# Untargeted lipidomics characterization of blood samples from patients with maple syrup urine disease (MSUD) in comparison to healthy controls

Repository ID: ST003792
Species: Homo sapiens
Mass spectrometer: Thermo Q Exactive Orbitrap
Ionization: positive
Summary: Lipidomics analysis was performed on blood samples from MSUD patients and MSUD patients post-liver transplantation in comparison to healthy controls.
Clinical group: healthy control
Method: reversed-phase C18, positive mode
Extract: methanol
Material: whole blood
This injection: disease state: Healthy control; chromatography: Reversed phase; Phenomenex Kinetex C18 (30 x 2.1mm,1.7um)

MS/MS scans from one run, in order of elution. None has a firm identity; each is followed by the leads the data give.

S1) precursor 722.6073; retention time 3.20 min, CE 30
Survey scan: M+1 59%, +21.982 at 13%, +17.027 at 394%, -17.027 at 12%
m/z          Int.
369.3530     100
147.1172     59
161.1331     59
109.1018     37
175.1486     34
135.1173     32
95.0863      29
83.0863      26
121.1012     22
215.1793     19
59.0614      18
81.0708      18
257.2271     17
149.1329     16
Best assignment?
Ion formula probably C47H80NO4+. This ion alone may not settle the call. Confidence 0.63.
Assigned peaks: 369.3530 C27H45+ | 257.2271 C19H29+ | 175.1486 C13H19+ | 161.1331 C12H17+ | 149.1329 C11H17+ | 147.1172 C11H15+ | 135.1173 C10H15+ | 121.1012 C9H13+ | 109.1018 C8H13+ | 95.0863 C7H11+ | 83.0863 C6H11+ | 81.0708 C6H9+

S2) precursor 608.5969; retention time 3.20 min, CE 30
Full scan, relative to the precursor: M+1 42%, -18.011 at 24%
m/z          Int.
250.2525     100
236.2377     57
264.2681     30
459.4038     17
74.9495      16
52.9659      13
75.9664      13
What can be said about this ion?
Ion formula C39H78NO3+; adduct and structure open. A better scan would help confirm this.

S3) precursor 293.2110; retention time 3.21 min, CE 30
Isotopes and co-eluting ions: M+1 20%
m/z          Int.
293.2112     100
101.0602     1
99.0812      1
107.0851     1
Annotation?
Ion formula probably C18H29O3+. Confidence 0.81.
Assigned peaks: 293.2112 precursor | 107.0851 C8H11+ | 101.0602 C5H9O2+ | 99.0812 C6H11O+

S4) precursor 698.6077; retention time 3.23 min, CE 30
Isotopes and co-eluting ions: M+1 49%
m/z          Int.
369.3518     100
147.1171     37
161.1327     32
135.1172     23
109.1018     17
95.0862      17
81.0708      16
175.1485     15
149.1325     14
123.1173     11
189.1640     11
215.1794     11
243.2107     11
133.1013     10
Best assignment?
Ion C45H80NO4+, likely [M+NH4]+ of C45H76O4; structure open. Confidence 0.80.
Assigned peaks: 189.1640 C14H21+ | 175.1485 C13H19+ | 161.1327 C12H17+ | 149.1325 C11H17+ | 147.1171 C11H15+ | 135.1172 C10H15+ | 133.1013 C10H13+ | 123.1173 C9H15+ | 109.1018 C8H13+ | 95.0862 C7H11+ | 81.0708 C6H9+

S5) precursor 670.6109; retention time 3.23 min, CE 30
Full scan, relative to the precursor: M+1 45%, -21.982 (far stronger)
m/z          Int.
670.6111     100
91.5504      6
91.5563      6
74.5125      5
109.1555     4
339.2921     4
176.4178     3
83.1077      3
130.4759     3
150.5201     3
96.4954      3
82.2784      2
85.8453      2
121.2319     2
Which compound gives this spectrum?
Ion formula C42H81NNaO3+; adduct and structure open. This ion alone may not settle the call.

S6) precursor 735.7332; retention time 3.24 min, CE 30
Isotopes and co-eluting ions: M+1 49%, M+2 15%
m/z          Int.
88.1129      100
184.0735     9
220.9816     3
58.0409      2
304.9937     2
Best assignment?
By mass alone: 88.1129 C5H14N+. Candidate ion formulas, none certain: C47H95N2O3+, score 0.27. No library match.

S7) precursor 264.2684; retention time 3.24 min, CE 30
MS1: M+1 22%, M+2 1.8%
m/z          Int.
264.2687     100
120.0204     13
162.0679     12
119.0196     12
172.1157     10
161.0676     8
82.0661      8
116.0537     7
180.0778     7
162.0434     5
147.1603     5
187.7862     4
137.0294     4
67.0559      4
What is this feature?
Ion formula probably C18H34N+. May be an in-source fragment.

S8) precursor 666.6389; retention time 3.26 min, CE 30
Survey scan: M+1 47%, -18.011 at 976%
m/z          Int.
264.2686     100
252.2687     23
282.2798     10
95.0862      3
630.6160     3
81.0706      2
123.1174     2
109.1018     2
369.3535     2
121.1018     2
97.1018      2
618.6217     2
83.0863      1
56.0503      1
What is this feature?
Ion formula C42H84NO4+; adduct and structure open.

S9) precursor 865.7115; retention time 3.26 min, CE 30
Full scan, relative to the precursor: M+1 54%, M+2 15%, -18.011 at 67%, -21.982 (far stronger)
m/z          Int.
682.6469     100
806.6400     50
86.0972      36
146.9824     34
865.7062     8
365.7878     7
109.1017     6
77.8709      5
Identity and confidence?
A weak lead: SM 44:1;O2, C49H99N2O6P, [M+Na]+. Confidence 0.60.
Assigned peaks: 146.9824 C2H5NaO4P+ | 109.1017 C8H13+ | 86.0972 C5H12N+

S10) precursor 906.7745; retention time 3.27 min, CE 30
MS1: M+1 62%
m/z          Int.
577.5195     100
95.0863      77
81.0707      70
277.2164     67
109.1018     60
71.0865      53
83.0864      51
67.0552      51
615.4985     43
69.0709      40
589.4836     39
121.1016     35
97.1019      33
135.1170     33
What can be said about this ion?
Ion formula probably C55H104NO8+. This ion alone may not settle the call. Confidence 0.59.
Assigned peaks: 589.4836 C37H65O5+ | 135.1170 C10H15+ | 121.1016 C9H13+ | 109.1018 C8H13+ | 97.1019 C7H13+ | 95.0863 C7H11+ | 83.0864 C6H11+ | 81.0707 C6H9+ | 71.0865 C5H11+ | 69.0709 C5H9+ | 67.0552 C5H7+

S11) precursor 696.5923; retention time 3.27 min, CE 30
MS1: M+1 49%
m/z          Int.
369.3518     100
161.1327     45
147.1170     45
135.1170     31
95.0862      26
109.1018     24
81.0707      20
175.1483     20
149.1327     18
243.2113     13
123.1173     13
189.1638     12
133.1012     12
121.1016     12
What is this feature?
Ion C45H78NO4+, likely [M+NH4]+ of C45H74O4; structure open. Class: Steroids and steroid derivatives. Confidence 0.87.
Assigned peaks: 243.2113 C18H27+ | 175.1483 C13H19+ | 161.1327 C12H17+ | 149.1327 C11H17+ | 147.1170 C11H15+ | 135.1170 C10H15+ | 133.1012 C10H13+ | 123.1173 C9H15+ | 121.1016 C9H13+ | 109.1018 C8H13+ | 95.0862 C7H11+ | 81.0707 C6H9+

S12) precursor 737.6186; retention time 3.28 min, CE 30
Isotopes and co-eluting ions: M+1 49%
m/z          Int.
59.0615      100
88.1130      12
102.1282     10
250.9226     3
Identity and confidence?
Ion formula probably C47H81N2O4+. This ion alone may not settle the call. Confidence 0.86.
Assigned peaks: 102.1282 C6H16N+ | 88.1130 C5H14N+ | 59.0615 C2H7N2+

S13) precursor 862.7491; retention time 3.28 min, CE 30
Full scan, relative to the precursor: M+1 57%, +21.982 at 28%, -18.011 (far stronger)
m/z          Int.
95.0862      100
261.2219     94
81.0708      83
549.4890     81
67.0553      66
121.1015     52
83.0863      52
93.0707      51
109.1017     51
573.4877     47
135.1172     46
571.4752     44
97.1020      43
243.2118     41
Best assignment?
Ion C53H100NO7+, likely [M+NH4]+ of C53H96O7; structure open. Class: Glycerolipids. Confidence 0.91.
Assigned peaks: 549.4890 C35H65O4+ | 261.2219 C18H29O+ | 243.2118 C18H27+ | 135.1172 C10H15+ | 121.1015 C9H13+ | 109.1017 C8H13+ | 97.1020 C7H13+ | 95.0862 C7H11+ | 93.0707 C7H9+ | 83.0863 C6H11+ | 81.0708 C6H9+ | 67.0553 C5H7+

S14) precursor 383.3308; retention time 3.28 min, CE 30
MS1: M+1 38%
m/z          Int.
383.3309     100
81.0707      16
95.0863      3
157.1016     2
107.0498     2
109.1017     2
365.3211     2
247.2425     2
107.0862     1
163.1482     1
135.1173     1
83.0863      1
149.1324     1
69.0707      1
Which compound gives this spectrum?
Tentatively 3,5-cholestadien-7-one, CC(C)CCCC(C)C1CCC2C3C(=O)C=C4C=CCCC4(C)C3CCC12C or a related isomer (C27H42O, [M+H]+). Class: Steroids and steroid derivatives. Confidence 0.51.
Assigned peaks: 383.3309 precursor | 365.3211 C27H41+ (H2O lost) | 247.2425 C18H31+ | 163.1482 C12H19+ | 157.1016 C12H13+ | 149.1324 C11H17+ | 135.1173 C10H15+ | 109.1017 C8H13+ | 107.0862 C8H11+ | 107.0498 C7H7O+ | 95.0863 C7H11+ | 83.0863 C6H11+ | 81.0707 C6H9+ | 69.0707 C5H9+
Possible structures for C27H42O [M+H]+ (probability): 0.41 3,5-cholestadien-7-one, CC(C)CCCC(C)C1CCC2C3C(=O)C=C4C=CCCC4(C)C3CCC12C | 0.20 CC(C)CCCC(C)C1CCC2C3=CC=C4CC(=O)CCC4(C)C3CCC21C | 0.06 CC(C)CCCC(C)C1CCC2C3=CC(=O)C4CC=CCC4(C)C3CCC21C | 0.33 none of these

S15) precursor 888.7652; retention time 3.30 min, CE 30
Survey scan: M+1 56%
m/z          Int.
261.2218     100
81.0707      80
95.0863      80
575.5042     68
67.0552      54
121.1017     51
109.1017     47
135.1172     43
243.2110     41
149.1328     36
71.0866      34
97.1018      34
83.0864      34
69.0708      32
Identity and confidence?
Ion formula probably C55H102NO7+.
Assigned peaks: 575.5042 C37H67O4+ | 261.2218 C18H29O+ | 243.2110 C18H27+ | 149.1328 C11H17+ | 135.1172 C10H15+ | 121.1017 C9H13+ | 109.1017 C8H13+ | 97.1018 C7H13+ | 95.0863 C7H11+ | 83.0864 C6H11+ | 81.0707 C6H9+ | 71.0866 C5H11+ | 69.0708 C5H9+ | 67.0552 C5H7+

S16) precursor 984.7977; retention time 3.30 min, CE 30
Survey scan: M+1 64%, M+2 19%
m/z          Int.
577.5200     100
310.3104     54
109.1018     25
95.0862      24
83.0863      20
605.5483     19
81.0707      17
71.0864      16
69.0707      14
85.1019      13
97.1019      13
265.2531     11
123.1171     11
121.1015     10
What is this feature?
Ion formula probably C57H111NO9P+. Class: Glycerophospholipids. Confidence 0.77.
Assigned peaks: 577.5200 C37H69O4+ | 265.2531 C18H33O+ | 123.1171 C9H15+ | 121.1015 C9H13+ | 109.1018 C8H13+ | 97.1019 C7H13+ | 95.0862 C7H11+ | 85.1019 C6H13+ | 83.0863 C6H11+ | 81.0707 C6H9+ | 71.0864 C5H11+ | 69.0707 C5H9+

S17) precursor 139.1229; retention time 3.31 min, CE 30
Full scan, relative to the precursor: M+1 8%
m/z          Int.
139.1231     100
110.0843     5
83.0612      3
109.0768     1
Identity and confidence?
Ion C8H15N2+, likely [M+H]+ of C8H14N2; structure open. Confidence 0.81.
Assigned peaks: 139.1231 precursor | 109.0768 C6H9N2+ (C2H6 lost) | 83.0612 C4H7N2+ (C4H8 lost)

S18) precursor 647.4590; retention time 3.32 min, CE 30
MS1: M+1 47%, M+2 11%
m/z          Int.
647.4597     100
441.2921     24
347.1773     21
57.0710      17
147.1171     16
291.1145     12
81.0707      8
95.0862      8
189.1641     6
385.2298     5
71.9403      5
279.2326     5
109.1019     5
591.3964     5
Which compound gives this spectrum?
Ion C42H64O3P+, likely [M+H]+ of C42H63O3P; structure open. Class: Benzene and substituted derivatives. Confidence 0.88.
Assigned peaks: 647.4597 precursor | 189.1641 C14H21+ | 147.1171 C11H15+ | 109.1019 C8H13+ | 95.0862 C7H11+ | 81.0707 C6H9+ | 57.0710 C4H9+
Possible structures for C42H63O3P [M+H]+ (probability): 0.30 Irgafos 168, CC(C)(C)c1ccc(OP(Oc2ccc(C(C)(C)C)cc2C(C)(C)C)Oc2ccc(C(C)(C)C)cc2C(C)(C)C)c(C(C)(C)C)c1 | 0.07 tris(3,5-ditert-butylphenyl) phosphite, CC(C)(C)c1cc(OP(Oc2cc(C(C)(C)C)cc(C(C)(C)C)c2)Oc2cc(C(C)(C)C)cc(C(C)(C)C)c2)cc(C(C)(C)C)c1 | 0.63 none of these

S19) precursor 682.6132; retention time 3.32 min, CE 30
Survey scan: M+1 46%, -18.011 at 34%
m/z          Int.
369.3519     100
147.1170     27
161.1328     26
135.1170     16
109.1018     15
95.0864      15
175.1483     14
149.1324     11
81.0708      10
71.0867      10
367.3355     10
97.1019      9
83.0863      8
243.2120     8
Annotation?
Ion formula C45H80NO3+; adduct and structure open. Class: Steroids and steroid derivatives. Confidence 0.95.
Assigned peaks: 243.2120 C18H27+ | 175.1483 C13H19+ | 161.1328 C12H17+ | 149.1324 C11H17+ | 147.1170 C11H15+ | 135.1170 C10H15+ | 109.1018 C8H13+ | 97.1019 C7H13+ | 95.0864 C7H11+ | 83.0863 C6H11+ | 81.0708 C6H9+ | 71.0867 C5H11+

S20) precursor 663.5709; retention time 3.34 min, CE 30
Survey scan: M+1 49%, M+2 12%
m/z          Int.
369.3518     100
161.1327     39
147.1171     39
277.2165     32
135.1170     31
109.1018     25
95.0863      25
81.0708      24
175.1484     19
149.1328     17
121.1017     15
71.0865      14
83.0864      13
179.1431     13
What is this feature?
Ion formula C45H75O3+; adduct and structure open. Class: Steroids and steroid derivatives. Confidence 0.97.
Assigned peaks: 179.1431 C12H19O+ | 175.1484 C13H19+ | 161.1327 C12H17+ | 149.1328 C11H17+ | 147.1171 C11H15+ | 135.1170 C10H15+ | 121.1017 C9H13+ | 109.1018 C8H13+ | 95.0863 C7H11+ | 83.0864 C6H11+ | 81.0708 C6H9+ | 71.0865 C5H11+

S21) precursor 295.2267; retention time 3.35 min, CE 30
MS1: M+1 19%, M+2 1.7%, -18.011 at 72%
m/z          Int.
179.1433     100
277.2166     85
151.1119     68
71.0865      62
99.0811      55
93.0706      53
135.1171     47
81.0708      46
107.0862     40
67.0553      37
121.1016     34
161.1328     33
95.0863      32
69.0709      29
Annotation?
A weak lead: FA 18:3;O, C18H30O3, [M+H]+. Confidence 0.55.
Assigned peaks: 277.2166 C18H29O2+ (H2O lost) | 179.1433 C12H19O+ | 161.1328 C12H17+ | 151.1119 C10H15O+ | 135.1171 C10H15+ | 121.1016 C9H13+ | 107.0862 C8H11+ | 99.0811 C6H11O+ | 95.0863 C7H11+ | 93.0706 C7H9+ | 81.0708 C6H9+ | 71.0865 C5H11+ | 69.0709 C5H9+ | 67.0553 C5H7+

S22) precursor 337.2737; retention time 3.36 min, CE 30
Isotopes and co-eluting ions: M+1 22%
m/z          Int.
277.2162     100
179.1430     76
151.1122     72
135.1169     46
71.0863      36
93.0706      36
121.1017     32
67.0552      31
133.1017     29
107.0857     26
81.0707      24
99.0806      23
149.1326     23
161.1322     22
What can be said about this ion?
Ion formula C21H37O3+; adduct and structure open. May be an in-source fragment. Confidence 1.00.
Assigned peaks: 151.1122 C10H15O+ | 149.1326 C11H17+ | 135.1169 C10H15+ | 133.1017 C10H13+ | 121.1017 C9H13+ | 107.0857 C8H11+ | 99.0806 C6H11O+ | 93.0706 C7H9+ | 81.0707 C6H9+ | 71.0863 C5H11+ | 67.0552 C5H7+

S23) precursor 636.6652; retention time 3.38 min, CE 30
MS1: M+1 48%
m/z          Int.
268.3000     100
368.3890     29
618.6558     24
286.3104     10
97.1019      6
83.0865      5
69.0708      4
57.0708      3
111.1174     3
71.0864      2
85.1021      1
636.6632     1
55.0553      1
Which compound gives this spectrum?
Ion formula C42H86NO2+; adduct and structure open.

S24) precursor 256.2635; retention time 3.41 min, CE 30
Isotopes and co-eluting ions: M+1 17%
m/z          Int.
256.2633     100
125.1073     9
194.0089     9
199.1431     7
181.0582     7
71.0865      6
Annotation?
Ion formula probably C16H34NO+. A better scan would help confirm this.

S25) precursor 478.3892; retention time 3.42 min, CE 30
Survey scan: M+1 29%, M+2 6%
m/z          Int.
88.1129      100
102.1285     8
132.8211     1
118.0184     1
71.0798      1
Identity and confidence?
Ion formula probably C29H52NO4+. Class: Steroids and steroid derivatives. Confidence 0.88.
Assigned peaks: 102.1285 C6H16N+ | 88.1129 C5H14N+

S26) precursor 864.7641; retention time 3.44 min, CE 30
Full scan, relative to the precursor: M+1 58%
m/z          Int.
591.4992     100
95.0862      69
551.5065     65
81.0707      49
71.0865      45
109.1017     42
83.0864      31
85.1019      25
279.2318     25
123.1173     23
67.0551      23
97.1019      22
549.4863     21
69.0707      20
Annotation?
Ion C53H102NO7+, likely [M+NH4]+ of C53H98O7; structure open. Class: Glycerolipids. Confidence 0.84.
Assigned peaks: 591.4992 C37H67O5+ | 551.5065 C35H67O4+ | 123.1173 C9H15+ | 109.1017 C8H13+ | 97.1019 C7H13+ | 95.0862 C7H11+ | 85.1019 C6H13+ | 83.0864 C6H11+ | 81.0707 C6H9+ | 71.0865 C5H11+ | 69.0707 C5H9+ | 67.0551 C5H7+

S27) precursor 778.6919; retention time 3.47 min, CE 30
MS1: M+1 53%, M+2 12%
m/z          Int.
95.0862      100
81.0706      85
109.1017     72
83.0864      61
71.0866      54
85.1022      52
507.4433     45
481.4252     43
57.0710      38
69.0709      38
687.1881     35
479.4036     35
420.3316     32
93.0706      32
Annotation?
Ion formula probably C48H92NO6+. Confidence 0.74.
Assigned peaks: 507.4433 C32H59O4+ | 109.1017 C8H13+ | 95.0862 C7H11+ | 93.0706 C7H9+ | 85.1022 C6H13+ | 83.0864 C6H11+ | 81.0706 C6H9+ | 71.0866 C5H11+ | 69.0709 C5H9+ | 57.0710 C4H9+

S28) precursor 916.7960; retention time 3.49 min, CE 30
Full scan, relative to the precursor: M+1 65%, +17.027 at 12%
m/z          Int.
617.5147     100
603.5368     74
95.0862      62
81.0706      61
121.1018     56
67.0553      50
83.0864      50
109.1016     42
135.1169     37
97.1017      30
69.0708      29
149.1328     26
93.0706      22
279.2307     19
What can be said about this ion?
Ion formula C57H106NO7+; adduct and structure open. Class: Glycerolipids. Confidence 0.98.
Assigned peaks: 603.5368 C39H71O4+ | 149.1328 C11H17+ | 135.1169 C10H15+ | 121.1018 C9H13+ | 109.1016 C8H13+ | 97.1017 C7H13+ | 95.0862 C7H11+ | 93.0706 C7H9+ | 83.0864 C6H11+ | 81.0706 C6H9+ | 69.0708 C5H9+ | 67.0553 C5H7+

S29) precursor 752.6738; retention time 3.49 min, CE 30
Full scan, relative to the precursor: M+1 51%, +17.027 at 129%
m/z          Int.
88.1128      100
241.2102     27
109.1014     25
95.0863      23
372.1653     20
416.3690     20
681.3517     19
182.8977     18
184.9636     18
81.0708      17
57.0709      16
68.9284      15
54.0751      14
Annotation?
Ion formula probably C46H90NO6+. A better scan would help confirm this. Confidence 0.88.
Assigned peaks: 109.1014 C8H13+ | 95.0863 C7H11+ | 81.0708 C6H9+ | 57.0709 C4H9+
